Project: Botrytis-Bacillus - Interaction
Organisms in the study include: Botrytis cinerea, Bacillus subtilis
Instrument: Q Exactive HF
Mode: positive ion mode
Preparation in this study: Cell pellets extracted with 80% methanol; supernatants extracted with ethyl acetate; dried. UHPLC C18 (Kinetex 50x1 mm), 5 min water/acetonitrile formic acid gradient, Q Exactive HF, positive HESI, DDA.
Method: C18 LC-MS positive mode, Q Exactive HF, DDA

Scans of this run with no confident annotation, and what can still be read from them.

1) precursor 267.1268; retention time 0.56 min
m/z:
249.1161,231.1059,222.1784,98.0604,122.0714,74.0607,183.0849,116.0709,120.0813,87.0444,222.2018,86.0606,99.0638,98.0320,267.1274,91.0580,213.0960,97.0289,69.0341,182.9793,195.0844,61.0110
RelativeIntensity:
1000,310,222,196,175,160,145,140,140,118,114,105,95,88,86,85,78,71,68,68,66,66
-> Tentative composition C10H20NO7+. What was isolated is the M+1 isotope of that ion.

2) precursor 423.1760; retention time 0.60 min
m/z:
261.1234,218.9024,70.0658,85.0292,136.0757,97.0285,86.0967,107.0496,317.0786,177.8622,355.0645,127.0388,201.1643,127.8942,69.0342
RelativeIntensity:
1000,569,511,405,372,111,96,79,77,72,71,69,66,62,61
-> Likely formula C20H26N2O8 ([M+H]+, ion C20H27N2O8+).
Possible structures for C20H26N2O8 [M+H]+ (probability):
- O=C1NC(Cc2ccc(OC3OC(CO)C(O)C(O)C3O)cc2)C(=O)N2CCCC12 (in silico): 13%
- something else: 87%
Annotated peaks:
- m/z 69.0342 C4H5O+
- m/z 70.0658 C4H8N+
- m/z 85.0292 C4H5O2+
- m/z 86.0967 C5H12N+
- m/z 97.0285 C5H5O2+
- m/z 107.0496 C7H7O+
- m/z 127.0388 C6H7O3+
- m/z 136.0757 C8H10NO+
- m/z 201.1643 C15H21+
- m/z 261.1234 C14H17N2O3+

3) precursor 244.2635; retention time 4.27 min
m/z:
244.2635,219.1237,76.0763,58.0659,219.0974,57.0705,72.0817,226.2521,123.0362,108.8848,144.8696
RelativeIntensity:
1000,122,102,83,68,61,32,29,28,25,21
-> Likely formula C15H33NO ([M+H]+, ion C15H34NO+).

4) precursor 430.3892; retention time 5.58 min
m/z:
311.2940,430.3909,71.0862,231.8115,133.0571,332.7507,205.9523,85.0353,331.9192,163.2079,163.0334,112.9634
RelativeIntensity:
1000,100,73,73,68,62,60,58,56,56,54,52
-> Tentative composition C25H52NO4+.
Annotated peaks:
- m/z 71.0862 C5H11+
- m/z 311.2940 C20H39O2+
- m/z 430.3909 precursor
